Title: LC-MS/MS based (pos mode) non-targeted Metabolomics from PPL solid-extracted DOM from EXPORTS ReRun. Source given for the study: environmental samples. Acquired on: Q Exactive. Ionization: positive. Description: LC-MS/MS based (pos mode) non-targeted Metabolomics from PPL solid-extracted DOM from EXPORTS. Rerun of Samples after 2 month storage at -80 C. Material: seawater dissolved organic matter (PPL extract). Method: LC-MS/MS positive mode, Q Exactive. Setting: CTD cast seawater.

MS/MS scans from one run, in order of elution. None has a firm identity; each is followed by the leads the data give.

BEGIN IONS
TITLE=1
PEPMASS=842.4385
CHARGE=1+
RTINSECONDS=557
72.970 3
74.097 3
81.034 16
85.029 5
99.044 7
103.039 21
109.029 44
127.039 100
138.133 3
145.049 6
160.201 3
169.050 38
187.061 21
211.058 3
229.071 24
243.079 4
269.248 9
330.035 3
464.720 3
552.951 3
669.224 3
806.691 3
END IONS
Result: Low-mass fragments fit 169.050 C8H9O4+, 127.039 C6H7O3+, 109.029 C6H5O2+, 103.039 C4H7O3+, 99.044 C5H7O2+, 85.029 C4H5O2+, 81.034 C5H5O+.

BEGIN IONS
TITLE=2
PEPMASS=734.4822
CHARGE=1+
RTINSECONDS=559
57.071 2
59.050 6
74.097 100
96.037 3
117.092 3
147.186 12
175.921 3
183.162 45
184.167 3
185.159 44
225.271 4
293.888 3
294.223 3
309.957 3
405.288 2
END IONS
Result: Low-mass fragments fit 74.097 C4H12N+, 59.050 C3H7O+.

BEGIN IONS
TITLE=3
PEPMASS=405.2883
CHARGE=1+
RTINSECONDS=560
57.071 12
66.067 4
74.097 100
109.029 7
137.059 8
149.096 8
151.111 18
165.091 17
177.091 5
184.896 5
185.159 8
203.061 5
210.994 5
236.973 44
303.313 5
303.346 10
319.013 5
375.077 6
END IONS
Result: Low-mass fragments fit 165.091 C10H13O2+, 149.096 C10H13O+, 109.029 C6H5O2+, 74.097 C4H12N+.

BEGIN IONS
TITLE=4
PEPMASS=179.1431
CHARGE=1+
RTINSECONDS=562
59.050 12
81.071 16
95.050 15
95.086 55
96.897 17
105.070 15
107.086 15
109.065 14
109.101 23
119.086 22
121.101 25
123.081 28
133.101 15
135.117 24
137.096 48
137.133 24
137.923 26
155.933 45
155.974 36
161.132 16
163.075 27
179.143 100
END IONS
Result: Ion C12H19O+, likely [M+H]+ of C12H18O; structure open. (p = 0.72).
Peak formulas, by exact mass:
  m/z 59.050 C3H7O+
  m/z 81.071 C6H9+ (loss of C6H10O)
  m/z 95.050 C6H7O+ (loss of C6H12)
  m/z 95.086 C7H11+ (loss of C5H8O)
  m/z 105.070 C8H9+ (loss of C4H10O)
  m/z 107.086 C8H11+ (loss of C4H8O)
  m/z 109.065 C7H9O+ (loss of C5H10)
  m/z 109.101 C8H13+ (loss of C4H6O)
  m/z 119.086 C9H11+ (loss of C3H8O)
  m/z 121.101 C9H13+ (loss of C3H6O)
  m/z 123.081 C8H11O+ (loss of C4H8)
  m/z 133.101 C10H13+ (loss of C2H6O)
  m/z 135.117 C10H15+ (loss of C2H4O)
  m/z 137.096 C9H13O+ (loss of C3H6)
  m/z 137.133 C10H17+ (loss of C2H2O)
  m/z 161.132 C12H17+ (loss of H2O)
  m/z 179.143 C12H19O+ (precursor)

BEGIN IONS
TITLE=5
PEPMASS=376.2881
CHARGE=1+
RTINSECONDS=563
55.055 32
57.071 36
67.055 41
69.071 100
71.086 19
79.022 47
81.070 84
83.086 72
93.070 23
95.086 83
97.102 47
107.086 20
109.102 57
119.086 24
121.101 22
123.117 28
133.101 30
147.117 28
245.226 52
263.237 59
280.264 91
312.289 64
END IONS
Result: Low-mass fragments fit 147.117 C11H15+, 133.101 C10H13+, 123.117 C9H15+, 121.101 C9H13+, 119.086 C9H11+, 109.102 C8H13+, 107.086 C8H11+, 97.102 C7H13+, 95.086 C7H11+, 93.070 C7H9+, 83.086 C6H11+, 81.070 C6H9+, 71.086 C5H11+, 69.071 C5H9+, 67.055 C5H7+. Candidate ion formulas, none certain: C20H42NO3S+ (75% of fragment height).

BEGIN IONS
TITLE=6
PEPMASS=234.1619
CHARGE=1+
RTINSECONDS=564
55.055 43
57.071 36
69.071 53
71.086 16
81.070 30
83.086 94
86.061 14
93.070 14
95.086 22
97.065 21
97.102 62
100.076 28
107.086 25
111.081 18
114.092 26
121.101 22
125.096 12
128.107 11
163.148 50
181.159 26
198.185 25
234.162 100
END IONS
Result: Best ion formula, uncertain: C12H25ClNO+. (p = 0.54).
Peak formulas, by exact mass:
  m/z 55.055 C4H7+
  m/z 57.071 C4H9+
  m/z 69.071 C5H9+
  m/z 71.086 C5H11+
  m/z 81.070 C6H9+
  m/z 83.086 C6H11+
  m/z 86.061 C4H8NO+
  m/z 93.070 C7H9+
  m/z 95.086 C7H11+
  m/z 97.065 C6H9O+
  m/z 97.102 C7H13+
  m/z 100.076 C5H10NO+
  m/z 107.086 C8H11+
  m/z 111.081 C7H11O+
  m/z 114.092 C6H12NO+
  m/z 121.101 C9H13+
  m/z 125.096 C8H13O+
  m/z 128.107 C7H14NO+
  m/z 198.185 C12H24NO+ (loss of HCl)
  m/z 234.162 C12H25ClNO+ (precursor)
Possible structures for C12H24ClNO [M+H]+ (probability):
  12-chlorododecanamide, NC(=O)CCCCCCCCCCCCl (37%)
  something else (63%)

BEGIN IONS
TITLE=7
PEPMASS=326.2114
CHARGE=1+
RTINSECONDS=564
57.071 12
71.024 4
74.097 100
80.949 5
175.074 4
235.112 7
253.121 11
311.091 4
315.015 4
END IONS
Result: Candidate ion formulas, none certain: C21H28NO2+ (34% of fragment height). If right, neutral C21H27NO2, [M+H]+. Assuming C21H28NO2+: peaks explained: 74.097 C4H12N+, 57.071 C4H9+.

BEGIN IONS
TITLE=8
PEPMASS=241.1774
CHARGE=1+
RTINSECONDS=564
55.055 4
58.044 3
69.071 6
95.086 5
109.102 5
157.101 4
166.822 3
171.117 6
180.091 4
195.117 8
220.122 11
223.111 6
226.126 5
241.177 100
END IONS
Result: Composition C12H26NaO3+; not identified further. This ion alone may not settle the call.

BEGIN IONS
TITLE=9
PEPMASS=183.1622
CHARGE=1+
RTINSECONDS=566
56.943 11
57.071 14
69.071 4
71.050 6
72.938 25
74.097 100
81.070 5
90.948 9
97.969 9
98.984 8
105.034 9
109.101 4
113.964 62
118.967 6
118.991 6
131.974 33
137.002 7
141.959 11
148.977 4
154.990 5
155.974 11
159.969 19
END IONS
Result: Low-mass fragments fit 74.097 C4H12N+.

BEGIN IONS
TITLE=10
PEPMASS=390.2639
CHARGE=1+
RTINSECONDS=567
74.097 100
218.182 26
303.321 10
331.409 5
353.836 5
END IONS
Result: Best ion formula, uncertain: C23H36NO4+. (p = 0.89).
Peak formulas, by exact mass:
  m/z 74.097 C4H12N+

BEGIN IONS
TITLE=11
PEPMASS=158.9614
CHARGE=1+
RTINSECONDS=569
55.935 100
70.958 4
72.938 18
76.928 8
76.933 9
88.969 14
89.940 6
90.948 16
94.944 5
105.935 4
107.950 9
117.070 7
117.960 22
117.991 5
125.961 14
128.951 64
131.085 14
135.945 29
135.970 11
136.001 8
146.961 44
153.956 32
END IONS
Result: Reads as inorganic or metal-containing ion. (p = 0.80)

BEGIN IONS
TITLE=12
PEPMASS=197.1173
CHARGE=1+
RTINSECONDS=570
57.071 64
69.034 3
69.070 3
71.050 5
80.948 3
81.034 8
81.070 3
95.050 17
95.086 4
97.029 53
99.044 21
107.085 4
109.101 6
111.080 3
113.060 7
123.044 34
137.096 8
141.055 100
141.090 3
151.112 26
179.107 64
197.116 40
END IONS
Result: Ion C11H17O3+, likely [M+H]+ of C11H16O3; structure open. (p = 0.80).
Peak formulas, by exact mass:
  m/z 57.071 C4H9+
  m/z 71.050 C4H7O+
  m/z 81.034 C5H5O+
  m/z 95.050 C6H7O+
  m/z 95.086 C7H11+
  m/z 97.029 C5H5O2+
  m/z 99.044 C5H7O2+ (loss of C6H10O)
  m/z 109.101 C8H13+ (loss of C3H4O3)
  m/z 113.060 C6H9O2+ (loss of C5H8O)
  m/z 123.044 C7H7O2+ (loss of C4H10O)
  m/z 137.096 C9H13O+ (loss of C2H4O2)
  m/z 141.055 C7H9O3+ (loss of C4H8)
  m/z 151.112 C10H15O+ (loss of CH2O2)
  m/z 179.107 C11H15O2+ (loss of H2O)
  m/z 197.116 C11H17O3+ (precursor)

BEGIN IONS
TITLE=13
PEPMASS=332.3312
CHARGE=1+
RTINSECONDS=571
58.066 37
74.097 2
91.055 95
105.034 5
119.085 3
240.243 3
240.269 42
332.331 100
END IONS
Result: [M]+ of C23H42N; probably Benzyl-dimethyl-tetradecylammonium, CCCCCCCCCCCCCC[N+](C)(C)Cc1ccccc1 or a near isomer. (p = 0.80).
Peak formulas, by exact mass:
  m/z 58.066 C3H8N+
  m/z 91.055 C7H7+
  m/z 240.269 C16H34N+ (loss of C7H8)
  m/z 332.331 C23H42N+ (precursor)
Possible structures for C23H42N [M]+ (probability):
  Benzyl-dimethyl-tetradecylammonium, CCCCCCCCCCCCCC[N+](C)(C)Cc1ccccc1 (80%)
  something else (20%)

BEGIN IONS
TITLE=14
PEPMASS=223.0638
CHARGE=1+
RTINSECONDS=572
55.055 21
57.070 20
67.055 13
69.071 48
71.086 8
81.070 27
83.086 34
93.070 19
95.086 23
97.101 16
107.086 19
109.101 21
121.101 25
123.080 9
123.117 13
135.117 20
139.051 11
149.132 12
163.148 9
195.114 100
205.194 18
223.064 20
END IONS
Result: Low-mass fragments fit 107.086 C8H11+, 97.101 C7H13+, 95.086 C7H11+, 93.070 C7H9+, 83.086 C6H11+, 81.070 C6H9+, 69.071 C5H9+, 67.055 C5H7+, 57.070 C4H9+, 55.055 C4H7+.

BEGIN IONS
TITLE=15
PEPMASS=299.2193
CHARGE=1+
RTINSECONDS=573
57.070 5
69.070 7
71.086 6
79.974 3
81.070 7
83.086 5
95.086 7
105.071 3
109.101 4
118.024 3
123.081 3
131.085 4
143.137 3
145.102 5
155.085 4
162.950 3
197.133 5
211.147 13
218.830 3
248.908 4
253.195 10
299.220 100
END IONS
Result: Composition C15H32NaO4+; not identified further. This ion alone may not settle the call.

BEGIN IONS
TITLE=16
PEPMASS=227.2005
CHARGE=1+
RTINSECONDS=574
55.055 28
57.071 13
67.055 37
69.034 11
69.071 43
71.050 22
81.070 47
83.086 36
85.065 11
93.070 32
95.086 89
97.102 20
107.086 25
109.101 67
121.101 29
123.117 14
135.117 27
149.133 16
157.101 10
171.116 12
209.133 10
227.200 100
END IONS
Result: Ion C14H27O2+, likely [M+H]+ of C14H26O2; structure open. (p = 0.89).
Peak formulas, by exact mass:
  m/z 55.055 C4H7+
  m/z 57.071 C4H9+
  m/z 67.055 C5H7+
  m/z 69.034 C4H5O+
  m/z 69.071 C5H9+
  m/z 71.050 C4H7O+
  m/z 81.070 C6H9+
  m/z 83.086 C6H11+
  m/z 85.065 C5H9O+
  m/z 93.070 C7H9+
  m/z 95.086 C7H11+
  m/z 97.102 C7H13+
  m/z 107.086 C8H11+
  m/z 109.101 C8H13+
  m/z 121.101 C9H13+
  m/z 123.117 C9H15+
  m/z 149.133 C11H17+ (loss of C3H10O2)
  m/z 227.200 C14H27O2+ (precursor)
Possible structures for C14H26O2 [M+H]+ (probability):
  oxacyclopentadecan-8-one, O=C1CCCCCCCOCCCCCC1 (6%)
  14-hydroxytetradec-9-en-2-one, CC(=O)CCCCCCC=CCCCCO (5%)
  tetradeca-5,9-diene-1,14-diol, OCCCCC=CCCC=CCCCCO (4%)
  something else (85%)

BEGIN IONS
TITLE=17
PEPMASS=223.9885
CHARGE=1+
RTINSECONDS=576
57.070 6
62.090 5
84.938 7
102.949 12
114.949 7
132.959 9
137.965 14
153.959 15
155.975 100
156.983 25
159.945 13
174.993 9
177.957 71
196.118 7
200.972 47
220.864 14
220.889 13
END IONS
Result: Reads as inorganic or metal-containing ion. (p = 0.80)

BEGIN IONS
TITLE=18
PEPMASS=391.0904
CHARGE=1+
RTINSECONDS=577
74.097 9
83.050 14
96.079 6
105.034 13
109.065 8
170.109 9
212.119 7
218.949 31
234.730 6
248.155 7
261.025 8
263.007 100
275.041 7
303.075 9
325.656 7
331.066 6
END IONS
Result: Low-mass fragments fit 109.065 C7H9O+, 83.050 C5H7O+, 74.097 C4H12N+.

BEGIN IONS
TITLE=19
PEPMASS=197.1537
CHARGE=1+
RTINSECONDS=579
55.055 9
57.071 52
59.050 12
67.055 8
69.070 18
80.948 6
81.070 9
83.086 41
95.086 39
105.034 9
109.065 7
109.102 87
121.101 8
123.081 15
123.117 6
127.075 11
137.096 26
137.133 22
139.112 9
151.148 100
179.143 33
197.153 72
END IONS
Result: Ion C12H21O2+, likely [M+H]+ of C12H20O2; structure open. (p = 0.80).
Peak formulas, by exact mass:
  m/z 55.055 C4H7+
  m/z 57.071 C4H9+
  m/z 59.050 C3H7O+
  m/z 67.055 C5H7+
  m/z 69.070 C5H9+
  m/z 81.070 C6H9+
  m/z 83.086 C6H11+
  m/z 95.086 C7H11+
  m/z 109.065 C7H9O+ (loss of C5H12O)
  m/z 109.102 C8H13+ (loss of C4H8O2)
  m/z 121.101 C9H13+ (loss of C3H8O2)
  m/z 123.081 C8H11O+ (loss of C4H10O)
  m/z 123.117 C9H15+ (loss of C3H6O2)
  m/z 127.075 C7H11O2+ (loss of C5H10)
  m/z 137.096 C9H13O+ (loss of C3H8O)
  m/z 137.133 C10H17+ (loss of C2H4O2)
  m/z 139.112 C9H15O+ (loss of C3H6O)
  m/z 151.148 C11H19+ (loss of CH2O2)
  m/z 179.143 C12H19O+ (loss of H2O)
  m/z 197.153 C12H21O2+ (precursor)

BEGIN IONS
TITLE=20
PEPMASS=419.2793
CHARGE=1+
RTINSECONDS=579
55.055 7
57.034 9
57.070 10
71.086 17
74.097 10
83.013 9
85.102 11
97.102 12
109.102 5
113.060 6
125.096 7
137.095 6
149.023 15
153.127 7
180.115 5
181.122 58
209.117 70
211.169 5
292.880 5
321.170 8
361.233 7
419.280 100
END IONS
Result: [M+H]+ of C25H38O5; probably smenopyrone, CCc1oc(C(C)C(O)C(C)C2=C(C)C(=O)C(C)C(C(C)CC)O2)c(C)c(=O)c1C or a near isomer. (p = 0.82).
Peak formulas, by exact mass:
  m/z 55.055 C4H7+
  m/z 57.034 C3H5O+
  m/z 57.070 C4H9+
  m/z 71.086 C5H11+
  m/z 83.013 C4H3O2+
  m/z 85.102 C6H13+
  m/z 97.102 C7H13+
  m/z 109.102 C8H13+
  m/z 113.060 C6H9O2+
  m/z 125.096 C8H13O+
  m/z 149.023 C8H5O3+
  m/z 153.127 C10H17O+
  m/z 181.122 C11H17O2+
  m/z 209.117 C12H17O3+
  m/z 211.169 C13H23O2+
  m/z 321.170 C18H25O5+ (loss of C7H14)
  m/z 419.280 C25H39O5+ (precursor)
Possible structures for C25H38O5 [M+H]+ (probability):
  smenopyrone, CCc1oc(C(C)C(O)C(C)C2=C(C)C(=O)C(C)C(C(C)CC)O2)c(C)c(=O)c1C (46%)
  something else (54%)

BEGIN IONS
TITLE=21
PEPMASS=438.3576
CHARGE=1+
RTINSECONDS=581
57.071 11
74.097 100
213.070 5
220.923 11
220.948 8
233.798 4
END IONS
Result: Best ion formula, uncertain: C26H48NO4+. (p = 0.73).
Peak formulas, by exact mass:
  m/z 57.071 C4H9+
  m/z 74.097 C4H12N+

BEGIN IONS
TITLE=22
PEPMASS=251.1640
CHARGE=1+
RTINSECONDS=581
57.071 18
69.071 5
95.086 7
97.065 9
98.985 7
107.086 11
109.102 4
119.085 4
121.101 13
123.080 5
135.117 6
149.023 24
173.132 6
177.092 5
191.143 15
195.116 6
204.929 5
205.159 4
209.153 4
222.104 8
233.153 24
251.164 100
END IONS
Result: Ion C15H23O3+, likely [M+H]+ of C15H22O3; structure open. (p = 0.85).
Peak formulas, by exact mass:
  m/z 57.071 C4H9+
  m/z 69.071 C5H9+
  m/z 95.086 C7H11+
  m/z 97.065 C6H9O+
  m/z 107.086 C8H11+
  m/z 109.102 C8H13+
  m/z 119.085 C9H11+
  m/z 121.101 C9H13+
  m/z 123.080 C8H11O+
  m/z 135.117 C10H15+
  m/z 173.132 C13H17+ (loss of C2H6O3)
  m/z 177.092 C11H13O2+ (loss of C4H10O)
  m/z 191.143 C13H19O+ (loss of C2H4O2)
  m/z 205.159 C14H21O+ (loss of CH2O2)
  m/z 209.153 C13H21O2+ (loss of C2H2O)
  m/z 251.164 C15H23O3+ (precursor)
Possible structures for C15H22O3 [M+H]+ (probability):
  2-cis,4-trans-xanthoxin, CC(C=CC12OC1(C)CC(O)CC2(C)C)=CC=O (12%)
  something else (88%)
